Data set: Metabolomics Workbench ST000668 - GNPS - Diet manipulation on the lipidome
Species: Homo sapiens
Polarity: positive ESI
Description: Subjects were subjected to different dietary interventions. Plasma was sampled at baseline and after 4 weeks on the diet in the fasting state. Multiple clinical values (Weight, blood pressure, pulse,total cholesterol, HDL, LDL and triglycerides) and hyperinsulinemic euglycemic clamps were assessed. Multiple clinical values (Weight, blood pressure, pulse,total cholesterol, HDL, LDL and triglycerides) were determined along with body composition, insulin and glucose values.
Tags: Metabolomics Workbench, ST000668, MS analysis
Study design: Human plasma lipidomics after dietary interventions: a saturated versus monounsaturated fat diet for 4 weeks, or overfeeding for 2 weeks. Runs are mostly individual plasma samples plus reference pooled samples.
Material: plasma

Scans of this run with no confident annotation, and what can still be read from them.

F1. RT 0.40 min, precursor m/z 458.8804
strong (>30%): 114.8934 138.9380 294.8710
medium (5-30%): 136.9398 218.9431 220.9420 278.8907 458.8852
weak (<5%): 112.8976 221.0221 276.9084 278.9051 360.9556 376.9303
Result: Reads as inorganic or metal-containing ion.

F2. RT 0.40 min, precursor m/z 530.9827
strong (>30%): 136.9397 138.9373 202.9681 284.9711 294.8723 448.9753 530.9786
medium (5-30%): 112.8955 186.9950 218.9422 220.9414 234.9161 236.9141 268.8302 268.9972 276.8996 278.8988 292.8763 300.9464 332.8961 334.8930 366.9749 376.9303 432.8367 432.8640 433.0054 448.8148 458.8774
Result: Reads as inorganic or metal-containing ion.

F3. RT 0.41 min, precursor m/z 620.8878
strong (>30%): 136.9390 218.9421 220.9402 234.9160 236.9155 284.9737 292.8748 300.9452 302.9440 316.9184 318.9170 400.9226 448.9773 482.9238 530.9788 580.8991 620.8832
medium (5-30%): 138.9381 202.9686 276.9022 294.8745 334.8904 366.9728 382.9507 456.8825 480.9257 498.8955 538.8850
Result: Likely salt cluster ion: C10H18O14ClPNa5K2+.

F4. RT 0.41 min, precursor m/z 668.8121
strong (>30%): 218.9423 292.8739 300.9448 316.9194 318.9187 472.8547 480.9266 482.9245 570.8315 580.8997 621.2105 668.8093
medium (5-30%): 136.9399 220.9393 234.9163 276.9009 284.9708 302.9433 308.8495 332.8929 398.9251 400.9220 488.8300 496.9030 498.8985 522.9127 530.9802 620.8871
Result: Reads as inorganic or metal-containing ion.

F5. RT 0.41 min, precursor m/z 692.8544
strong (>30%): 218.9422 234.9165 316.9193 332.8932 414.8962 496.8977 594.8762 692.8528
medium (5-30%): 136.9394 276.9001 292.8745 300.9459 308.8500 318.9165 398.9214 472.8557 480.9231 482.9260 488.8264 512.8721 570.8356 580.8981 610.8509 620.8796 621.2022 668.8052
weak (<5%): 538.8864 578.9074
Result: Reads as inorganic or metal-containing ion.

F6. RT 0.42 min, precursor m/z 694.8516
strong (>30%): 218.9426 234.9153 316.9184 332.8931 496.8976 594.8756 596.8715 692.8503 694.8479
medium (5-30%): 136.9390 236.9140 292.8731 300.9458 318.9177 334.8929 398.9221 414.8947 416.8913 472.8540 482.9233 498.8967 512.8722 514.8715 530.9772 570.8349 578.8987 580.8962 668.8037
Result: Reads as inorganic or metal-containing ion.

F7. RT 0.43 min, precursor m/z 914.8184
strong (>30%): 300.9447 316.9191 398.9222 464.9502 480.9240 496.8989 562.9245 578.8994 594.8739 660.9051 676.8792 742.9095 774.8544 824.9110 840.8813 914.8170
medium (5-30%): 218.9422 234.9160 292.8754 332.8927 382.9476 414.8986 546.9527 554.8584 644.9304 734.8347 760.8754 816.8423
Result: Ion formula probably C58H108NO6+. This scan alone may not settle the call. Some main peaks are unassigned, so the spectrum may be mixed.

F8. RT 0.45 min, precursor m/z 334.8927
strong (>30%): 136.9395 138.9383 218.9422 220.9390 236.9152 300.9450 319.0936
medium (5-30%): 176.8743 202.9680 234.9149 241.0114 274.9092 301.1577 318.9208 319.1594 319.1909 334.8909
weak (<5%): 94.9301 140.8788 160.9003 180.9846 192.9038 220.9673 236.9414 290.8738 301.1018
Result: Reads as inorganic or metal-containing ion.

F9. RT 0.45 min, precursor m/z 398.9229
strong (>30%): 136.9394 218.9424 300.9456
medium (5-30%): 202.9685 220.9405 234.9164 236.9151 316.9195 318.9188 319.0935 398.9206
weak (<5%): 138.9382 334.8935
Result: Reads as inorganic or metal-containing ion.

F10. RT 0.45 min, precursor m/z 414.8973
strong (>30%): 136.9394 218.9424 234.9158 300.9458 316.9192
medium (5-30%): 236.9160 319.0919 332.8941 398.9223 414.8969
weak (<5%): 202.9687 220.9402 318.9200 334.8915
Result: Reads as inorganic or metal-containing ion.

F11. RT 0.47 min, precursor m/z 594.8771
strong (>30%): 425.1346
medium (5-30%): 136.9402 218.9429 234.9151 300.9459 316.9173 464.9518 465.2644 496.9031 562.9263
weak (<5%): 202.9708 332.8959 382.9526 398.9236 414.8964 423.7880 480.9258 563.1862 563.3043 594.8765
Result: Reads as inorganic or metal-containing ion.

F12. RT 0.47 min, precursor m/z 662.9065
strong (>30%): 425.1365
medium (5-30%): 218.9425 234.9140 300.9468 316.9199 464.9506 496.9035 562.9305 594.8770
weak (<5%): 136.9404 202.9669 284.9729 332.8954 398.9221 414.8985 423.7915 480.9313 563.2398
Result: Reads as inorganic or metal-containing ion.

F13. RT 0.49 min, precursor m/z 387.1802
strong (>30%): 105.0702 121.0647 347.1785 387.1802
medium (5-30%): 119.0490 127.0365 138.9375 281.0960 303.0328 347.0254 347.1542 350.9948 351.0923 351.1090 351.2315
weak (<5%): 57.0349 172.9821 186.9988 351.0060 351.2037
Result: Ion formula probably C22H27O6+. This scan alone may not settle the call.

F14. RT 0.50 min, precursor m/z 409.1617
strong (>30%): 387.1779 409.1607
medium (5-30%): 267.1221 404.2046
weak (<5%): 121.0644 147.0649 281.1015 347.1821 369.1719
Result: Ion formula probably C22H26NaO6+. This ion alone may not settle the call. Some main peaks are unassigned, so the spectrum may be mixed.

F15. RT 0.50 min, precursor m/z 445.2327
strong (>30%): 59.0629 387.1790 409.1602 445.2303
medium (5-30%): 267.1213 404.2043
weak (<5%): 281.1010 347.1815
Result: Ion formula C24H33N2O6+; adduct and structure open. This ion alone may not settle the call. Some main peaks are unassigned, so the spectrum may be mixed.

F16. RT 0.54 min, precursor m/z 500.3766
strong (>30%): 483.3518 [C24H51O9+ loss of NH3] 500.3763 [precursor]
medium (5-30%): 59.0512 175.1319 [C9H19O3+] 233.1742 [C12H25O4+] 291.2153
weak (<5%): 117.0908 251.1840 349.2576 387.1781 425.1400 429.3326 447.3466 465.3541
Result: [M+NH4]+ of C24H50O9; a weak lead is PPG (8), CC(O)COC(C)COC(C)COC(C)COC(C)COC(C)COC(C)COC(C)CO or something close to it. Likely class: Organooxygen compounds.
Candidates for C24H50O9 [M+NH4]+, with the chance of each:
  PPG (8), CC(O)COC(C)COC(C)COC(C)COC(C)COC(C)COC(C)COC(C)CO, p=0.19
  CC(O)COC(C)COC(C)COC(C)COCC(C)OCC(C)OCC(C)OCC(C)O, p=0.07
  OCCCOCCCOCCCOCCCOCCCOCCCOCCCOCCCO, p=0.06
  not listed, p=0.68

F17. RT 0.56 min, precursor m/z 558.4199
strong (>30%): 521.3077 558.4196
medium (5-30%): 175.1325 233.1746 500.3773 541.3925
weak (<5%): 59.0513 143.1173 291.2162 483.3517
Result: Ion formula probably C27H60NO10+. This scan alone may not settle the call.

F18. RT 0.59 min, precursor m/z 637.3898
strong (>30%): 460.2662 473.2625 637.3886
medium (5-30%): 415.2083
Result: Ion formula probably C30H62KO11+. This ion alone may not settle the call.

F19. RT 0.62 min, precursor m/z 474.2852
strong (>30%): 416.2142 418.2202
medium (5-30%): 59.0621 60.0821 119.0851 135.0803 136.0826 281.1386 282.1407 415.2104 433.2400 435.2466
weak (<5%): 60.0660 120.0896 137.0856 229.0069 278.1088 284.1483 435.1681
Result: Mass differences fit C3H9N to 415.2104. Small ions: 119.0851 C9H11+. Formula: undetermined. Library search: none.
